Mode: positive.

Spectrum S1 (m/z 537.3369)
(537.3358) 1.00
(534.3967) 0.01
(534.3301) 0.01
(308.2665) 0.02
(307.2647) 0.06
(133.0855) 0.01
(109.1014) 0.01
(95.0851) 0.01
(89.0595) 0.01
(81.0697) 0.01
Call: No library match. No confident formula. Low-mass fragments fit 95.0851 C7H11+, 81.0697 C6H9+. RT = 7.9 min

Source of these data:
Source given for the study: Marine Sediment
Instrument: impact
Method: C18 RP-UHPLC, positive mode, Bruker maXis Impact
Material: marine reef sediment
Extract: 50% methanol
Project: SEED Sediment Samples Dec 2018
MassIVE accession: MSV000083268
